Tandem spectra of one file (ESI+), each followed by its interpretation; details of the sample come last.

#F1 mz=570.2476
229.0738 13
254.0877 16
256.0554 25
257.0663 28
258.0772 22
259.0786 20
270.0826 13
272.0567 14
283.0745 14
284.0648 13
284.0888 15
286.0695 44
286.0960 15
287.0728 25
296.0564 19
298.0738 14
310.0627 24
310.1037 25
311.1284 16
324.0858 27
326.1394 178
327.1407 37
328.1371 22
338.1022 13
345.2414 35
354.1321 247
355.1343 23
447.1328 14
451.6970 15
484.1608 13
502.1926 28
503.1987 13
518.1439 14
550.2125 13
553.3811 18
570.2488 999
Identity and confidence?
Ranked ion formulas (unconfirmed): C34H36NO7+ (score 0.17, explains 93%). It comes off at 535 s.

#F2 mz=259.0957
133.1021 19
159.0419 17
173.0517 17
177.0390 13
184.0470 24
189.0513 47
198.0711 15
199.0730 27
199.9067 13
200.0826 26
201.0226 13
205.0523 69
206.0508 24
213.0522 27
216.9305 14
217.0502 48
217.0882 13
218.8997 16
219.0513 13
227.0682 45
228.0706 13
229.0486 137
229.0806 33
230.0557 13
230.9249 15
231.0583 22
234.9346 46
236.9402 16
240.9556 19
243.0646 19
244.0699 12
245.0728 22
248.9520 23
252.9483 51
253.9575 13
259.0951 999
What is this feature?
Ion C15H15O4+, likely [M+H]+ of C15H14O4; structure open. It comes off at 528 s.

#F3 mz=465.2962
83.0855 72 C6H11+
85.0642 32
95.0839 52 C7H11+
111.0798 33
119.0835 42
127.0129 68
135.1177 39
145.0045 31
155.0096 131 C3H8O5P+
173.0211 28
183.0407 371 C5H12O5P+
184.0459 57
199.1477 30
201.0547 63
229.0896 67
265.2111 38
275.1623 38
279.9221 58
284.0808 30
301.9083 35
306.9001 28
331.3797 27
337.2831 34
338.2848 53
339.2874 999 C21H39O3+
340.2912 371
340.8308 32
341.0738 30
341.2880 27
406.3682 27
408.2314 30
433.1135 35
434.9564 28
439.9850 32
445.4402 39
447.2839 111 C23H44O6P+
Best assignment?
Ion C23H46O7P+, likely [M+H]+ of C23H45O7P; structure open. This scan alone may not settle the call. Estimated probability 0.75. It comes off at 537 s.
Structure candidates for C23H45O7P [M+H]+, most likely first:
CCCCCCCCC=CCCCCCCCC(=O)OCC(O)COP(=O)(OC)OC, p=0.23
CCCCCCCCC=CCCCCCCCC(=O)OCC(O)COP(=O)(O)OCC, p=0.21
CCCCCCCCCCCCCCCC=CC(=O)OCC(O)COP(=O)(O)OCC, p=0.05
other, p=0.51

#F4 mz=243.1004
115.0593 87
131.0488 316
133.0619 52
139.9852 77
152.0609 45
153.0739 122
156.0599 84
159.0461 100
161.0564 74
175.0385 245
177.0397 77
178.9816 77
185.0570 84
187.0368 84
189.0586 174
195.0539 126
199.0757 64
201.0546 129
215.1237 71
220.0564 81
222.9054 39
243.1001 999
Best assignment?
Tentative composition C15H15O3+. It comes off at 528 s.

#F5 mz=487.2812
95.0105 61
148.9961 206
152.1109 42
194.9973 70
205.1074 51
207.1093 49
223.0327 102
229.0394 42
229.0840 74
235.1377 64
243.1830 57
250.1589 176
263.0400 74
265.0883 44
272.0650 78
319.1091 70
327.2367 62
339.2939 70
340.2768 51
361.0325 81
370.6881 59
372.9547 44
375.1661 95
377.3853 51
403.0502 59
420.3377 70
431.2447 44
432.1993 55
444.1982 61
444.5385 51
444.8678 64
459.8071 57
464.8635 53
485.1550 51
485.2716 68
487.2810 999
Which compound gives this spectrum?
Tentative composition C23H45NaO7P+. This ion alone may not settle the call. It comes off at 542 s.

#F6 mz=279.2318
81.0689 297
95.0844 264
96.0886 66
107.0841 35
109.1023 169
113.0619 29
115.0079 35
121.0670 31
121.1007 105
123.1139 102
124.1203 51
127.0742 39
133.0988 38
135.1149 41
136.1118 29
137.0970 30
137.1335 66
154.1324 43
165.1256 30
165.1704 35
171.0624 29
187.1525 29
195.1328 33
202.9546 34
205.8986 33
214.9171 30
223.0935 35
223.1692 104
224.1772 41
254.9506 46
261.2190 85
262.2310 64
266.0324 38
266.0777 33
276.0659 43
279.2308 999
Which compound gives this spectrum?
Ion formula C18H31O2+; adduct and structure open. It comes off at 538 s.

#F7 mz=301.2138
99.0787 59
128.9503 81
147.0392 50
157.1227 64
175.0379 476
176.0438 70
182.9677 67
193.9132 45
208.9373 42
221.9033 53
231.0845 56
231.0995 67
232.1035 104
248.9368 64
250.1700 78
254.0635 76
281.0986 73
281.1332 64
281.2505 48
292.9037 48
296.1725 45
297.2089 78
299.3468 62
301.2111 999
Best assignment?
Ion formula C18H30NaO2+; adduct and structure open. This ion alone may not settle the call. It comes off at 538 s.

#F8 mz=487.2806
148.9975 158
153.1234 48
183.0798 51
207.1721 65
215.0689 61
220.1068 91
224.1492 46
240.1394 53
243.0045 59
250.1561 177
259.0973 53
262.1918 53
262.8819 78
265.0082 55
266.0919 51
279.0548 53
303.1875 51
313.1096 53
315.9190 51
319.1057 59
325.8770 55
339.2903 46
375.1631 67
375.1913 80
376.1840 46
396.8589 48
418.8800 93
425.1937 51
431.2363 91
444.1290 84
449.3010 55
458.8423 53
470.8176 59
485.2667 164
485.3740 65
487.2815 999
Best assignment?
Tentative composition C23H45NaO7P+. This ion alone may not settle the call. It comes off at 541 s.

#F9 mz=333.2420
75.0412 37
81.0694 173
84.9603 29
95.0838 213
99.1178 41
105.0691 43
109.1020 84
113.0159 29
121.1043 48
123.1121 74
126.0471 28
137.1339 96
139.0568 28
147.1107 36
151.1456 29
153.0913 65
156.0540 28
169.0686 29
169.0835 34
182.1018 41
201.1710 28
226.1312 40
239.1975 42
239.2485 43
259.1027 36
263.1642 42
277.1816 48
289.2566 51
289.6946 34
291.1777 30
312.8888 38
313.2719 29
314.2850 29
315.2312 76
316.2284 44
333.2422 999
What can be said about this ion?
Ion formula C21H33O3+; adduct and structure open. It comes off at 550 s.

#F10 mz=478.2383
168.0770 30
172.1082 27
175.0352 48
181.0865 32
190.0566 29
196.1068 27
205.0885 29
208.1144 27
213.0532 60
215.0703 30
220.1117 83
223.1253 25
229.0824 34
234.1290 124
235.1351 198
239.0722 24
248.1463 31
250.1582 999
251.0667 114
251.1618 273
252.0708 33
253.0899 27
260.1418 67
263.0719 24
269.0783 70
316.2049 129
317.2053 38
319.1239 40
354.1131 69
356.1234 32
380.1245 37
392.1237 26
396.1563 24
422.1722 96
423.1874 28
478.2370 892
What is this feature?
Reads as siloxane background ion. This scan alone may not settle the call. Estimated probability 0.93. It comes off at 542 s.

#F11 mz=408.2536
80.9477 14
107.0853 21
121.0270 306 C7H5O2+
122.0329 26
145.0853 15
152.0700 30 C8H10NO2+
173.0961 34 C12H13O+
180.0655 42 C9H10NO3+
184.1176 17
187.0745 689 C12H11O2+
188.0744 31
228.0971 21
231.1206 14
246.1128 291 C14H16NO3+
247.1157 39
408.2527 999 C26H34NO3+ (precursor)
What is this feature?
Tentative composition C26H34NO3+. This scan alone may not settle the call. Estimated probability 0.80. It comes off at 551 s.

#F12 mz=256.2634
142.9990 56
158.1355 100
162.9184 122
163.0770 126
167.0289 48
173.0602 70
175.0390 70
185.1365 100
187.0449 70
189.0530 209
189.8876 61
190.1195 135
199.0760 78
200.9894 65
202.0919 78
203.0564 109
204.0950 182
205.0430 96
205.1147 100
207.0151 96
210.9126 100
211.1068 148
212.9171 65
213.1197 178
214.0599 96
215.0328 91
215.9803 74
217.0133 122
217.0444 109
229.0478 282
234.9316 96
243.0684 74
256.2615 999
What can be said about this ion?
Tentative composition C16H34NO+. Much of the strong signal is not assigned to this ion. It comes off at 550 s.

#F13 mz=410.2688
86.0212 14
107.0480 26 C7H7O+
121.0275 643 C7H5O2+
122.0310 48
161.1329 15
162.0537 24
164.0672 40
180.0653 247 C9H10NO3+
181.0665 21
222.1872 17
246.1130 20
248.1274 39 C14H18NO3+
342.2053 41 C21H28NO3+
408.2502 15
410.2685 999 C26H36NO3+ (precursor)
Identity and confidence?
Tentative composition C26H36NO3+. Estimated probability 0.81. It comes off at 529 s.

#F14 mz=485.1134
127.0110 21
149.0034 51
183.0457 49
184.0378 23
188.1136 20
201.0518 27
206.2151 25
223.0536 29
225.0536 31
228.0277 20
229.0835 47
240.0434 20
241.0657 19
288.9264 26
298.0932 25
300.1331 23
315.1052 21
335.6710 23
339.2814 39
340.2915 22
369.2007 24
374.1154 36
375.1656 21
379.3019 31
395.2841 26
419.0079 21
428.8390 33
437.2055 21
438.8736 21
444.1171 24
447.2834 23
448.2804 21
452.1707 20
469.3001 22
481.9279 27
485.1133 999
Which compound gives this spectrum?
Tentative composition C23H21F3N2NaO3S+. This ion alone may not settle the call. It comes off at 547 s.

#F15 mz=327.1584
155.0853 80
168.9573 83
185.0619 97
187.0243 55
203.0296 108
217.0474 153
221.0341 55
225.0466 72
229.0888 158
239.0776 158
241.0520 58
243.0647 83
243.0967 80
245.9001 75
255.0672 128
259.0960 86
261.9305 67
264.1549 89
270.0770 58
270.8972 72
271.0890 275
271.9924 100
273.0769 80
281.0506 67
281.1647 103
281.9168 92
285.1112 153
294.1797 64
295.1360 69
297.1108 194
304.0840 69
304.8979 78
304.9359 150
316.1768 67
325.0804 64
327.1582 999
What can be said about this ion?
Ion C20H23O4+, likely [M+H]+ of C20H22O4; structure open. It comes off at 546 s.

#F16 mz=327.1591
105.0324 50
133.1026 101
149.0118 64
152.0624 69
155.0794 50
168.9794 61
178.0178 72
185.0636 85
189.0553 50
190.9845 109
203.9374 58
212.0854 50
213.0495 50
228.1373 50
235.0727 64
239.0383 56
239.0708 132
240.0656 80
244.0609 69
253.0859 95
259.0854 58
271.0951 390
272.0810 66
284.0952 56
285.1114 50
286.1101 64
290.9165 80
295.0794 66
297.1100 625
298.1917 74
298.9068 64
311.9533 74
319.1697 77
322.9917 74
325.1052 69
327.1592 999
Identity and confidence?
Tentative composition C20H23O4+. It comes off at 545 s.

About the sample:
Source: Citrus sinensis
MS platform: maXis 4G
Preparation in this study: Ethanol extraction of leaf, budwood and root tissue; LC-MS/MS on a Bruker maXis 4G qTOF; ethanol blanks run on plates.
Health: Non-Survivor
Extract: ethanol
Strain: Ruby Red scion
Setting: orchard grove
Disease rating: 3
Genotype: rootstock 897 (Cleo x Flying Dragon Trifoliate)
Material: Roots
Study: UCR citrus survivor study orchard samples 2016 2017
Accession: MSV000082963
